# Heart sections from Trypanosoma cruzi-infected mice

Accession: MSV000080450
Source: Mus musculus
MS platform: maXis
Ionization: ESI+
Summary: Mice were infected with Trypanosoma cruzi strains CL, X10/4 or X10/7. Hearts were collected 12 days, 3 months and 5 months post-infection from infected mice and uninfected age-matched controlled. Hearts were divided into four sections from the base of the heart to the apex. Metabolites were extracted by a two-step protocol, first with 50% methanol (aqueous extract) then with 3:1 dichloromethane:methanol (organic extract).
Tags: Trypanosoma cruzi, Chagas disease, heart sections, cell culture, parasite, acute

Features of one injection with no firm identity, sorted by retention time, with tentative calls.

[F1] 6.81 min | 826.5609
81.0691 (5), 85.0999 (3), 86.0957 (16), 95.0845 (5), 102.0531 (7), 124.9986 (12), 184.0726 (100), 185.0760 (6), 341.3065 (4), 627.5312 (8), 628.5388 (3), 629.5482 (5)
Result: By mass alone: 102.0531 C4H8NO2+, 86.0957 C5H12N+, 81.0691 C6H9+.

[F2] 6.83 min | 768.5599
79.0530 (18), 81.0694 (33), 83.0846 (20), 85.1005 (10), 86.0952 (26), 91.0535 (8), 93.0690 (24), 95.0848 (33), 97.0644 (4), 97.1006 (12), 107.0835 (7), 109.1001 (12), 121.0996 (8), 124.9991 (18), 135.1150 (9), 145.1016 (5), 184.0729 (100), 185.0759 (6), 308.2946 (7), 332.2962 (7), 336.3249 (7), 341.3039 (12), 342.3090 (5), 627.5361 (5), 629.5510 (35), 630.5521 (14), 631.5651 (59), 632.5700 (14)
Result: By mass alone: 109.1001 C8H13+, 97.1006 C7H13+, 95.0848 C7H11+, 93.0690 C7H9+, 91.0535 C7H7+, 86.0952 C5H12N+, 85.1005 C6H13+, 83.0846 C6H11+, 81.0694 C6H9+.

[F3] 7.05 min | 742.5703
79.0541 (7, C6H7+), 81.0689 (25, C6H9+), 83.0847 (25, C6H11+), 85.1001 (11, C6H13+), 86.0964 (9, C5H12N+), 93.0690 (10, C7H9+), 95.0846 (29, C7H11+), 97.1007 (12, C7H13+), 98.9831 (4), 107.0847 (4), 109.1002 (13, C8H13+), 121.1000 (5, C9H13+), 123.1156 (5, C9H15+), 124.9991 (6), 135.1153 (6, C10H15+), 149.1318 (4, C11H17+), 184.0729 (43), 265.2498 (4), 267.2658 (3), 308.2935 (22, C20H38NO+), 310.3087 (7, C20H40NO+), 339.2906 (6), 341.3071 (4), 603.5371 (12), 604.5386 (5), 605.5511 (100), 606.5543 (29)
Result: A weak lead: PC O-32:0, C40H82NO7P, [M+Na]+. Another ion of the same compound would help confirm this.

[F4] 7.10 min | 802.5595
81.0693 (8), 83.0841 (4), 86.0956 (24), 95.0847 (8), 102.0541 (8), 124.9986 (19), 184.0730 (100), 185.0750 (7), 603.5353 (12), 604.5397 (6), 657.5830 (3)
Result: By mass alone: 102.0541 C4H8NO2+, 95.0847 C7H11+, 86.0956 C5H12N+, 81.0693 C6H9+.

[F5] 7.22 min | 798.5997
79.0540 (5, C6H7+), 81.0697 (10, C6H9+), 83.0840 (4, C6H11+), 86.0960 (17, C5H12N+), 93.0691 (4, C7H9+), 95.0851 (7, C7H11+), 102.0541 (9, C4H8NO2+), 104.1066 (4), 109.1013 (4), 124.9993 (18), 184.0728 (100), 185.0750 (6), 603.5331 (13), 657.5828 (7), 658.5883 (3)
Result: Ion formula C45H85NO8P+; adduct and structure open. Class: Glycerophospholipids. A better scan would help confirm this.

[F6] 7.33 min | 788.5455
81.0688 (5, C6H9+), 86.0956 (15, C5H12N+), 95.0844 (4, C7H11+), 124.9989 (16), 184.0726 (100), 185.0764 (6), 603.5351 (10, C39H71O4+ (C3H8NO6P lost)), 604.5385 (4), 605.5493 (5, C39H73O4+ (C3H6NO6P lost))
Result: Likely the lipid PS 36:2 (C42H78NO10P, [M+H]+).

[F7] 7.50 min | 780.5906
79.0535 (28, C6H7+), 81.0693 (42, C6H9+), 83.0855 (34, C6H11+), 84.0431 (7, C4H6NO+), 86.0955 (13, C5H12N+), 91.0537 (15, C7H7+), 93.0697 (31, C7H9+), 95.0845 (45, C7H11+), 97.0984 (12), 102.0550 (19, C4H8NO2+), 107.0838 (13, C8H11+), 121.1003 (29, C9H13+), 124.9993 (15), 133.0984 (7), 135.1154 (10, C10H15+), 155.0082 (8, C3H8O5P+), 184.0723 (100), 294.3184 (7), 360.3256 (8, C24H42NO+), 389.3043 (14, C25H41O3+), 390.2728 (10, C20H41NO4P+), 391.3205 (34), 393.3372 (14, C28H43N+•), 577.5236 (30, C34H74O4P+), 578.5220 (24), 579.5258 (7), 639.5718 (7), 780.5958 (16)
Result: Ion formula probably C45H83NO7P+.

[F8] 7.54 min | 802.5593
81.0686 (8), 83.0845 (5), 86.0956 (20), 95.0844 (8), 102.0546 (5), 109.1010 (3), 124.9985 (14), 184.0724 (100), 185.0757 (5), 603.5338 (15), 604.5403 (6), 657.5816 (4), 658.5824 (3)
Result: By mass alone: 102.0546 C4H8NO2+, 95.0844 C7H11+, 86.0956 C5H12N+, 83.0845 C6H11+.

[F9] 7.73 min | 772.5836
79.0539 (11, C6H7+), 81.0693 (28, C6H9+), 83.0846 (19, C6H11+), 85.1009 (4, C6H13+), 86.0950 (27, C5H12N+), 91.0536 (4, C7H7+), 93.0682 (10, C7H9+), 95.0845 (23, C7H11+), 97.1011 (13, C7H13+), 98.9839 (4, H4O4P+), 102.0534 (7, C4H8NO2+), 107.0846 (7, C8H11+), 109.1007 (9, C8H13+), 121.0997 (11, C9H13+), 124.9991 (18), 135.1159 (5, C10H15+), 184.0727 (100), 185.0755 (6), 308.2952 (5), 334.3105 (5, C22H40NO+), 336.3239 (5, C22H42NO+), 341.3052 (7), 577.5176 (8), 629.5558 (10, C38H78O4P+ (C5H5NO4 lost)), 630.5588 (5), 631.5661 (40, C41H75O4+ (C2H8NO4P lost)), 632.5720 (15), 772.5775 (6, precursor)
Result: Ion formula probably C43H83NO8P+. A better scan would help confirm this.

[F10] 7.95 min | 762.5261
79.0560 (4), 81.0689 (16, C6H9+), 83.0520 (3), 83.0865 (5), 86.0951 (17, C5H12N+), 88.0397 (8, C3H6NO2+), 91.0564 (5), 93.0679 (3), 95.0836 (17, C7H11+), 98.9841 (3), 109.1007 (6, C8H13+), 123.1182 (5), 124.9994 (6), 135.1153 (3), 164.0094 (4), 184.0721 (100), 185.0758 (6), 341.3006 (8, C21H41O3+), 352.2871 (3), 577.5154 (18, C37H69O4+ (C3H8NO6P lost)), 578.5189 (4), 605.5499 (24, C39H73O4+ (CH4NO6P lost)), 606.5613 (4), 760.5804 (10)
Result: Likely formula C40H76NO10P ([M+H]+, ion C40H77NO10P+). Class: Glycerophospholipids.

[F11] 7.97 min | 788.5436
81.0695 (9, C6H9+), 83.0841 (4), 86.0955 (23, C5H12N+), 93.0701 (3), 95.0849 (11, C7H11+), 98.9829 (4), 121.1000 (3), 124.9992 (18), 184.0728 (100), 185.0739 (5), 603.5339 (15, C39H71O4+ (C3H8NO6P lost)), 604.5392 (9, C35H75NO4P+ (C7H4O6 lost)), 605.5498 (8, C39H73O4+ (C3H6NO6P lost))
Result: Likely formula C42H78NO10P ([M+H]+, ion C42H79NO10P+). Class: Glycerophospholipids.

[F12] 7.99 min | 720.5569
81.0682 (35, C6H9+), 83.0836 (14), 85.1003 (11, C6H13+), 86.0953 (15, C5H12N+), 93.0704 (11, C7H9+), 95.0841 (32, C7H11+), 109.0996 (8, C8H13+), 121.1002 (15, C9H13+), 123.0550 (5), 123.1179 (8), 124.9993 (15), 149.1316 (6, C11H17+), 184.0725 (100), 237.2193 (6, C16H29O+), 239.2336 (8, C16H31O+), 280.2602 (6, C18H34NO+), 282.2777 (14, C18H36NO+), 293.2845 (9), 308.2913 (9, C20H38NO+), 310.3113 (7), 339.2903 (26, C24H37N+•), 340.2870 (8), 353.3073 (9), 577.5181 (21, C37H69O4+ (C2H10NO4P lost)), 578.5219 (17, C33H73NO4P+ (C6H6O4 lost)), 579.5352 (56), 580.5312 (34), 717.5668 (13)
Result: Ion formula probably C39H79NO8P+. Class: Glycerophospholipids.

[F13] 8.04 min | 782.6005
79.0540 (11, C6H7+), 81.0682 (17, C6H9+), 83.0852 (14, C6H11+), 86.0965 (20, C5H12N+), 91.0512 (7), 93.0692 (11, C7H9+), 95.0844 (22, C7H11+), 97.0997 (7, C7H13+), 104.1055 (3), 105.0698 (4, C8H9+), 107.0827 (7), 109.0990 (7), 121.0995 (8, C9H13+), 124.9991 (19), 173.1331 (3), 184.0721 (100), 292.3037 (6), 389.3049 (7), 390.2716 (5, C20H41NO4P+), 391.3207 (12), 392.3227 (5), 393.3445 (11, C22H50O3P+), 579.5143 (5), 603.5283 (5, C39H71O4+ (C6H14NO3P lost)), 641.5822 (6, C43H77O3+ (C2H8NO4P lost)), 642.5928 (6, C39H81NO3P+ (C6H4O4 lost)), 779.5231 (3), 782.5993 (6, precursor)
Result: Ion formula probably C45H85NO7P+. A better scan would help confirm this.

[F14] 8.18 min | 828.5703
86.0960 (19, C5H12N+), 95.0846 (4, C7H11+), 102.0544 (7, C4H8NO2+), 109.0999 (3), 124.9986 (17), 184.0726 (100), 185.0768 (7), 341.3038 (3), 627.5352 (4), 629.5529 (8)
Result: Ion formula probably C43H84NNaO10P+. Another ion of the same compound would help confirm this.

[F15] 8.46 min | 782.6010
79.0535 (9, C6H7+), 81.0689 (21, C6H9+), 83.0847 (14, C6H11+), 85.0980 (6), 86.0957 (19, C5H12N+), 88.0354 (5), 91.0539 (8, C7H7+), 93.0707 (9), 95.0853 (14, C7H11+), 97.1004 (7, C7H13+), 105.0432 (4), 107.0848 (5, C8H11+), 109.0995 (8, C8H13+), 119.0823 (4), 121.1077 (4), 124.9989 (18), 135.1166 (5, C10H15+), 155.0119 (4), 184.0722 (100), 185.0706 (7), 292.3004 (6), 389.3075 (11, C28H39N+•), 391.3221 (7), 393.3401 (13), 603.5346 (6), 641.5880 (12), 642.5875 (5, C39H81NO3P+ (C6H4O4 lost)), 782.6011 (7)
Result: Ion formula probably C45H85NO7P+. Class: Glycerophospholipids.

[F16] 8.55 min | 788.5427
81.0690 (12, C6H9+), 83.0863 (4), 85.1006 (3), 86.0956 (23, C5H12N+), 88.0391 (4), 93.0692 (4), 95.0840 (9, C7H11+), 97.0995 (3), 124.9991 (18), 184.0728 (100), 185.0767 (4), 603.5350 (16, C39H71O4+ (C3H8NO6P lost)), 604.5392 (7), 605.5574 (8), 606.5579 (4)
Result: Likely the lipid PS 36:2 (C42H78NO10P, [M+H]+).

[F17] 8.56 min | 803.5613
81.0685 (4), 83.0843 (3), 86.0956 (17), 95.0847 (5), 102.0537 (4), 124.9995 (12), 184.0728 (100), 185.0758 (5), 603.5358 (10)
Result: By mass alone: 95.0847 C7H11+, 86.0956 C5H12N+.

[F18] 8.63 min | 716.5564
81.0687 (20, C6H9+), 83.0846 (19, C6H11+), 86.0965 (18, C5H12N+), 95.0858 (25, C7H11+), 97.0648 (12, C6H9O+), 97.1002 (16, C7H13+), 104.1074 (9, C5H14NO+), 109.0992 (7, C8H13+), 123.1166 (9, C9H15+), 125.0002 (29), 184.0727 (100), 282.2764 (7, C18H36NO+), 308.2909 (16, C20H38NO+), 325.2759 (8), 339.2936 (43), 340.2980 (7), 353.3034 (10, C22H41O3+), 378.2757 (12), 575.5004 (11, C37H67O4+ (C3H12NO3P lost)), 575.5314 (10), 576.5198 (7), 576.5552 (8), 577.5136 (9, C37H69O4+ (C3H10NO3P lost)), 578.5220 (13, C33H73NO4P+ (C7H6O3 lost)), 578.5558 (12), 579.5419 (20), 580.5400 (8), 716.5569 (9, precursor)
Result: Ion formula probably C40H79NO7P+. Class: Glycerophospholipids.

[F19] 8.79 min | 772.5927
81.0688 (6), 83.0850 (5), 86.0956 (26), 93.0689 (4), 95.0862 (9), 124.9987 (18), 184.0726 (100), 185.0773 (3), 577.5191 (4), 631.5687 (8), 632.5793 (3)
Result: By mass alone: 86.0956 C5H12N+, 81.0688 C6H9+.
